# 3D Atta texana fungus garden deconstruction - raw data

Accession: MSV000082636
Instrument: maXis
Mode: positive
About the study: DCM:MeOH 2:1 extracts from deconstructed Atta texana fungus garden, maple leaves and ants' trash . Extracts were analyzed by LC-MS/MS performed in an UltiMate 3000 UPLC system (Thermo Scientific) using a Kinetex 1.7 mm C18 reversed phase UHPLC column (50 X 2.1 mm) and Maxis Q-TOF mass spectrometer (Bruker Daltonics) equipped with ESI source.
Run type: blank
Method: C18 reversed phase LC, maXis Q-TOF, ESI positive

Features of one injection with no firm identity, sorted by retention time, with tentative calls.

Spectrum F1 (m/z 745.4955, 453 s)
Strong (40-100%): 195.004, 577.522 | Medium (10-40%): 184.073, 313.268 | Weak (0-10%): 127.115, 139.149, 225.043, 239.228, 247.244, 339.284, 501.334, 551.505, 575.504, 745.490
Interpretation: Composition C38H75NaO10P+; not identified further. A better scan would help confirm this.

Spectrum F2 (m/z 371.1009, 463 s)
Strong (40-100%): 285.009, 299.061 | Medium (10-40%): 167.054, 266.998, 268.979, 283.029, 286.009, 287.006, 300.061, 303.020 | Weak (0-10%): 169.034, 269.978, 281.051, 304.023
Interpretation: Likely siloxane background ion. Confidence 0.95.

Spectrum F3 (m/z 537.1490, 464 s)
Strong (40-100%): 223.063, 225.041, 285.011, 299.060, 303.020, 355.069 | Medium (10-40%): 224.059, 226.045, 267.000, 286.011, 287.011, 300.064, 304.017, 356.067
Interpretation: Likely siloxane background ion. Confidence 0.95.

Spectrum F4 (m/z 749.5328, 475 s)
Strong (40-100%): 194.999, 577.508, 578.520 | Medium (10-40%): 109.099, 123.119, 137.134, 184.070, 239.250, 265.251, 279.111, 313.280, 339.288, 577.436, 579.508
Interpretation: Ion C40H78O10P+, likely [M+H]+ of C40H77O10P; structure open. Confidence 0.79.
Fragment ions: m/z 579.508 C33H72O5P+; m/z 339.288 C21H39O3+; m/z 265.251 C18H33O+

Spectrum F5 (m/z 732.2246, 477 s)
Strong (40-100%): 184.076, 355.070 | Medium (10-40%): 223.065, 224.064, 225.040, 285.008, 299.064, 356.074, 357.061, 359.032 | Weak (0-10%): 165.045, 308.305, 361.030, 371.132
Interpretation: No confident match or formula.

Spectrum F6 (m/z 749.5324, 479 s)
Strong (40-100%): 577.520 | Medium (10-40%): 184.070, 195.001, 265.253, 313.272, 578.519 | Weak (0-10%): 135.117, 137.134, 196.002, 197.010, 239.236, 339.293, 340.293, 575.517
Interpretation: Ion C40H78O10P+, likely [M+H]+ of C40H77O10P; structure open. Class: Glycerophospholipids. Confidence 0.91.
Fragment ions: m/z 577.520 C37H69O4+; m/z 575.517 C34H72O4P+; m/z 313.272 C19H37O3+; m/z 265.253 C18H33O+; m/z 239.236 C16H31O+; m/z 135.117 C10H15+

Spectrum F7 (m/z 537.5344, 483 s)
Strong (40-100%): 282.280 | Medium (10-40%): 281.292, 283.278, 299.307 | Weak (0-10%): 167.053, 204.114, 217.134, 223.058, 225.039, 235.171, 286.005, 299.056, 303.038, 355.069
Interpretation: [M+H]+ of C34H68N2O2; a weak lead is N-[2-(hexadecanoylamino)ethyl]hexadecanamide, CCCCCCCCCCCCCCCC(=O)NCCNC(=O)CCCCCCCCCCCCCCC or something close to it. Class: Fatty Acyls. A better scan would help confirm this. Confidence 0.68.
Ranked candidates for C34H68N2O2 [M+H]+: N-[2-(hexadecanoylamino)ethyl]hexadecanamide, CCCCCCCCCCCCCCCC(=O)NCCNC(=O)CCCCCCCCCCCCCCC, p=0.68; 2-hexyl-N-[2-(2-hexyldecanoylamino)ethyl]decanamide, CCCCCCCCC(CCCCCC)C(=O)NCCNC(=O)C(CCCCCC)CCCCCCCC, p=0.04; not listed, p=0.28
Fragment ions: m/z 299.307 C18H39N2O+; m/z 282.280 C18H36NO+

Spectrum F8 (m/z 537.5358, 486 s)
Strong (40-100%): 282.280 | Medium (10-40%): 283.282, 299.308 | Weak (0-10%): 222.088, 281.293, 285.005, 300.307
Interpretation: [M+H]+ of C34H68N2O2; a weak lead is N-[2-(hexadecanoylamino)ethyl]hexadecanamide, CCCCCCCCCCCCCCCC(=O)NCCNC(=O)CCCCCCCCCCCCCCC or something close to it. A better scan would help confirm this. Confidence 0.67.
Ranked candidates for C34H68N2O2 [M+H]+: N-[2-(hexadecanoylamino)ethyl]hexadecanamide, CCCCCCCCCCCCCCCC(=O)NCCNC(=O)CCCCCCCCCCCCCCC, p=0.67; 2-hexyl-N-[2-(2-hexyldecanoylamino)ethyl]decanamide, CCCCCCCCC(CCCCCC)C(=O)NCCNC(=O)C(CCCCCC)CCCCCCCC, p=0.04; not listed, p=0.29
Fragment ions: m/z 282.280 C18H36NO+
